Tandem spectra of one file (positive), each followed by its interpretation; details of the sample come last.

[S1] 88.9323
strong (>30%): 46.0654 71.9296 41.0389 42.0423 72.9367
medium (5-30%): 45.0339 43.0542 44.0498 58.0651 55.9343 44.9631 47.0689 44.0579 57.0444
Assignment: Reads as iron adduct ion (FeHO2+).

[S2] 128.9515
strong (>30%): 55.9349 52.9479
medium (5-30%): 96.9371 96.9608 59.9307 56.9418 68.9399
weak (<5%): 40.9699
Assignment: Likely inorganic or metal-containing ion.

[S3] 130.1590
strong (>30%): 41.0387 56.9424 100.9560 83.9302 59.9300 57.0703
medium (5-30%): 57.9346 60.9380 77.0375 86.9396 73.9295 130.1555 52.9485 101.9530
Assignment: The ion is C8H20N+. Much of the strong signal is not assigned to this ion.

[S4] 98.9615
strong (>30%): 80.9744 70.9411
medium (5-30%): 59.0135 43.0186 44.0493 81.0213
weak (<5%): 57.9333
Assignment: Likely inorganic or metal-containing ion.

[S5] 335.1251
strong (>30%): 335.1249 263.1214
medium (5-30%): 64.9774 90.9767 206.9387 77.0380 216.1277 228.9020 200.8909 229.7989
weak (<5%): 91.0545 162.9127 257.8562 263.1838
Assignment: Small ions: 91.0545 C7H7+, 77.0380 C6H5+. No confident formula. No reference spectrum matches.

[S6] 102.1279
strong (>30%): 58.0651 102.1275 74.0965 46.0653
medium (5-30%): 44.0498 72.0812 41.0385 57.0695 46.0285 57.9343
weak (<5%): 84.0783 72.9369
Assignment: Neutral losses: C2H4 to 74.0965, C4H8 to 46.0653. Likely Triethylamine, CCN(CC)CC (C6H15N, [M+H]+). Likely class: Organonitrogen compounds.
Possible structures for C6H15N [M+H]+ (probability): Triethylamine, CCN(CC)CC, p=0.80 | something else, p=0.20

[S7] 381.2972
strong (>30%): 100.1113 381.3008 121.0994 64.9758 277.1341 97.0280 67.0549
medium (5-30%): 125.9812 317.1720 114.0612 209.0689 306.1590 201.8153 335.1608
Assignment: Small ions: 100.1113 C6H14N+, 67.0549 C5H7+. No confident formula. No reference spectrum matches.

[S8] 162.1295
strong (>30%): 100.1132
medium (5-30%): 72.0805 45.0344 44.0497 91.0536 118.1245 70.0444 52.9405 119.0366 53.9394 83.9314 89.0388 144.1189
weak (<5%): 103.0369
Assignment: Small ions: 89.0388 C7H5+, 72.0805 C4H10N+, 44.0497 C2H6N+. No confident formula. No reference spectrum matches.

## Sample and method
Organism: Homo sapiens
MS platform: 6545 Q-TOF LC/MS
Study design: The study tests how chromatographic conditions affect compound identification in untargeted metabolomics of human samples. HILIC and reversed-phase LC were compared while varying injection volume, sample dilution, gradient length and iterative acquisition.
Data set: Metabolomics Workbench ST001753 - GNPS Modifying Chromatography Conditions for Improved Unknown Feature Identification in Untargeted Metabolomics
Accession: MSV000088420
